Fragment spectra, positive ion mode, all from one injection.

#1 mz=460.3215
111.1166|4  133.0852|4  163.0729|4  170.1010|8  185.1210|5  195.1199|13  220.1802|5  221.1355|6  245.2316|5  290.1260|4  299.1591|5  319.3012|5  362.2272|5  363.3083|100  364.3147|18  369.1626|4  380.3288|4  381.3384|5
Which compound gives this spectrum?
Ion formula probably C22H47NNaO7+. This ion alone may not settle the call. RT = 379 s.
Fragment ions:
- 111.1166 C8H15+
- 133.0852 C6H13O3+
- 195.1199 C8H19O5+
- 221.1355 C10H21O5+
- 363.3083 C20H43O5+ (loss of C2H4NNaO2)
- 364.3147 C21H43NNaO2+ (loss of CH4O5)

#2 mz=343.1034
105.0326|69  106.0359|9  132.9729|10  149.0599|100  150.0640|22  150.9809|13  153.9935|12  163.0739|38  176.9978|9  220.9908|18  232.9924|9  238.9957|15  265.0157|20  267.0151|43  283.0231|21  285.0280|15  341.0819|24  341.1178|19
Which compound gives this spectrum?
Probably not a sample metabolite as such: calcium adduct ion, CaC18H23O2S+. RT = 324 s

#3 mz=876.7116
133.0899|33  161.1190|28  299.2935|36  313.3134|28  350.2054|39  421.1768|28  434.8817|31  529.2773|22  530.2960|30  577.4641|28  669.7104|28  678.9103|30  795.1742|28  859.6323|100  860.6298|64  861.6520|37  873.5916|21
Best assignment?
Ion formula probably C56H94NO6+. This scan alone may not settle the call. RT = 470 s

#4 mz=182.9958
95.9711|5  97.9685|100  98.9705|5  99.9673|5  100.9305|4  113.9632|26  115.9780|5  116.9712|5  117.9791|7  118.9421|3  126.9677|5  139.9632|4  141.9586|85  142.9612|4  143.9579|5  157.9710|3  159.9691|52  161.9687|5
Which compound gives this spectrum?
Likely inorganic or metal-containing ion. RT = 598 s

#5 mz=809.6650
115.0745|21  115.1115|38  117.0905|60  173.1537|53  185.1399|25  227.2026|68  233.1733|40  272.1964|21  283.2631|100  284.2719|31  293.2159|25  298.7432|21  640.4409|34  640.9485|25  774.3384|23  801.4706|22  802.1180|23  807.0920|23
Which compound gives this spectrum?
Ion formula probably C56H86N2Na+. This ion alone may not settle the call. RT = 549 s

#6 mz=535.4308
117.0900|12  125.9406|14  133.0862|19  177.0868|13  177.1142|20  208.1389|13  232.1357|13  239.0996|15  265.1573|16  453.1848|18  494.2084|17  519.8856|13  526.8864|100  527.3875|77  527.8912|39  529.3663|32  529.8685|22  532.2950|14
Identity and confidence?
Ion formula probably C28H59N2O7+. This ion alone may not settle the call. RT = 463 s

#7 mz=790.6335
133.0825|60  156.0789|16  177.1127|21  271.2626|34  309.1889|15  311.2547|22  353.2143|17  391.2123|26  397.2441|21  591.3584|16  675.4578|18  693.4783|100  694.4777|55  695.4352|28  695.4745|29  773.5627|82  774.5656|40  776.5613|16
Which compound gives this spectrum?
Ion formula probably C44H89NO8P+. This scan alone may not settle the call. RT = 401 s

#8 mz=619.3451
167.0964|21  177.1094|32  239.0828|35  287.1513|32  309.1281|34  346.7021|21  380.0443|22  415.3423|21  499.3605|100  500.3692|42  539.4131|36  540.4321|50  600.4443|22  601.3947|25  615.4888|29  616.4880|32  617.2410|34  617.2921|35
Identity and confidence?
Ion formula probably C32H52NaO10+. RT = 396 s

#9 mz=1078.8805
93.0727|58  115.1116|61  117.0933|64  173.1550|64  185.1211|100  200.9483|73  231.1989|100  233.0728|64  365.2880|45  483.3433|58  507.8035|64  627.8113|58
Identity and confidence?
Ion formula probably C71H116NO6+. RT = 507 s

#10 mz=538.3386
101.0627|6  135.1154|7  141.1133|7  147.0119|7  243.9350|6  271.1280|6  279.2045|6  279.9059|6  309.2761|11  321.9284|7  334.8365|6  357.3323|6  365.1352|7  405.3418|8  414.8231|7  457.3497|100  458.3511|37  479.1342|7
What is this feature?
Ion formula probably C29H48NO8+. This scan alone may not settle the call. Much of the strong signal is not assigned to this ion. RT = 450 s

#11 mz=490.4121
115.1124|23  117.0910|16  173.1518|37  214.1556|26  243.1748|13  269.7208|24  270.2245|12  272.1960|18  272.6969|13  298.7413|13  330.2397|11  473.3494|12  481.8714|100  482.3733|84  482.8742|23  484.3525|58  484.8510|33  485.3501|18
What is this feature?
Ion formula probably C27H56NO6+. This scan alone may not settle the call. Much of the strong signal is not assigned to this ion. RT = 484 s

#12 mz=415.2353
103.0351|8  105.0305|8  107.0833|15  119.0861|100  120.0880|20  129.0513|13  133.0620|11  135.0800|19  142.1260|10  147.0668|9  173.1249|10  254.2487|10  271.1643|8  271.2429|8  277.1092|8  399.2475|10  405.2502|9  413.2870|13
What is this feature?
Ion formula probably C27H31N2O2+. This scan alone may not settle the call. RT = 310 s.
Fragment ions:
- 107.0833 C8H11+
- 119.0861 C9H11+
- 135.0800 C9H11O+

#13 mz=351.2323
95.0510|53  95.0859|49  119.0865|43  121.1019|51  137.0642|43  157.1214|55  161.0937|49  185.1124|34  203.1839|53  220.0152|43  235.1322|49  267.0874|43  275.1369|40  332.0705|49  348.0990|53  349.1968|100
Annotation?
Ion formula probably C22H32NaO2+. This ion alone may not settle the call. RT = 263 s

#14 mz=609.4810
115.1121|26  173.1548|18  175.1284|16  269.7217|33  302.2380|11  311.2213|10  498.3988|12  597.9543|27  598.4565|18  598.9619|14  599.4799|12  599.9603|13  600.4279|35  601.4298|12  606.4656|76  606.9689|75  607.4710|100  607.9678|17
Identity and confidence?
Ion formula probably C35H65N2O6+. This ion alone may not settle the call. RT = 529 s

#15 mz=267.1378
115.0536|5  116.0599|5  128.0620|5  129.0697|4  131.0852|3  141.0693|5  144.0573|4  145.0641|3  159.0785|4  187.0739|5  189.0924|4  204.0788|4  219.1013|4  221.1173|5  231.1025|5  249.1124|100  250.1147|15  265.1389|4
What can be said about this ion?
Likely metal adduct ion. RT = 162 s

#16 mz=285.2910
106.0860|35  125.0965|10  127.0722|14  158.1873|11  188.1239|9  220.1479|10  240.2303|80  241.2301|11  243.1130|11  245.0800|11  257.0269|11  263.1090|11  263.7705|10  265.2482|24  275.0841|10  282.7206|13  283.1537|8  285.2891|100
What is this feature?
Ion formula probably C17H37N2O+. This scan alone may not settle the call. RT = 279 s

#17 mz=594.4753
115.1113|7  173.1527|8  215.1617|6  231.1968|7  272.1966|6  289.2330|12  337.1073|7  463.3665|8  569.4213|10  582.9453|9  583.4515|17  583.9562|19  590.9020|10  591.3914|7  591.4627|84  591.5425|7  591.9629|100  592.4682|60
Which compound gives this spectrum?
Ion formula probably C35H64NO6+. This scan alone may not settle the call. Much of the strong signal is not assigned to this ion. RT = 523 s

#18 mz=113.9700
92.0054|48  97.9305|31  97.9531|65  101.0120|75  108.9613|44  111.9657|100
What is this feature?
Likely inorganic or metal-containing ion. RT = 596 s

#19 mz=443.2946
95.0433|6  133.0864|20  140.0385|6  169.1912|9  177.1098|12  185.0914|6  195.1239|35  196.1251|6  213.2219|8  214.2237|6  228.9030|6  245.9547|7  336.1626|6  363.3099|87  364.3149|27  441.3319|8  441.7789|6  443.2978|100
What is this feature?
Likely formula C22H44O7 ([M+Na]+, ion C22H44NaO7+). This ion alone may not settle the call. RT = 380 s.
Fragment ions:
- 133.0864 C6H13O3+
- 177.1098 C8H17O4+
- 213.2219 C14H29O+
- 363.3099 C20H43O5+ (loss of C2HNaO2)
- 443.2978 C22H44NaO7+ precursor

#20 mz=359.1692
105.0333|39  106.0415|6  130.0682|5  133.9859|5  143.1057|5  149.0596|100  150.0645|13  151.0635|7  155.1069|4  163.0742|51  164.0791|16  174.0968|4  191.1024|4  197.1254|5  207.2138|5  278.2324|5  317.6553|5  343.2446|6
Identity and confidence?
Ion formula probably C17H27O8+. This ion alone may not settle the call. RT = 326 s.
Fragment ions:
- 105.0333 C7H5O+
- 143.1057 C8H15O2+
- 149.0596 C9H9O2+
- 155.1069 C9H15O2+
- 163.0742 C10H11O2+

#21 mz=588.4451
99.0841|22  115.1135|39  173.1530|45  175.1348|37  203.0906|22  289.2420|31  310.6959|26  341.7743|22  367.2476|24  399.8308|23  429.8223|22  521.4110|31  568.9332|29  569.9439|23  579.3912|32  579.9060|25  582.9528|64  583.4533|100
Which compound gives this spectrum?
Ion formula C32H62NO8+; adduct and structure open. This scan alone may not settle the call. RT = 522 s

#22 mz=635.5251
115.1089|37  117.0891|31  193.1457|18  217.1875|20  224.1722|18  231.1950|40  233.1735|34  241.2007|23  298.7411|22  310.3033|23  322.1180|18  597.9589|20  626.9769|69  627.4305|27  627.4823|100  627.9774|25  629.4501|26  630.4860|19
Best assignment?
Ion formula probably C39H71O6+. This scan alone may not settle the call. RT = 540 s

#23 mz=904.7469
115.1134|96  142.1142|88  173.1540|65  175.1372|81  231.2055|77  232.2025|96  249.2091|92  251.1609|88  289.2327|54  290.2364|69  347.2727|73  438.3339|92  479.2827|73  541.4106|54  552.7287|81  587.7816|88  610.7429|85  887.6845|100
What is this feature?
Ion formula probably C58H98NO6+. This scan alone may not settle the call. RT = 470 s

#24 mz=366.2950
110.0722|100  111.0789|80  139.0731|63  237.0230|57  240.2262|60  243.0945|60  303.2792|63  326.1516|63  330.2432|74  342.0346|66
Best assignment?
Ion formula probably C20H41NNaO3+. This ion alone may not settle the call. RT = 296 s

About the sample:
Sample origin: Homo sapiens
Mass spectrometer: maXis
Preparation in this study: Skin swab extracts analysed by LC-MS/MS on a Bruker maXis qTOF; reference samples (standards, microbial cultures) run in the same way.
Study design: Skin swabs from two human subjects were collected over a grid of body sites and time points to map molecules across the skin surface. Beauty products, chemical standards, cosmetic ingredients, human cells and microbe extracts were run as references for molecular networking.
Material: skin swab
Study: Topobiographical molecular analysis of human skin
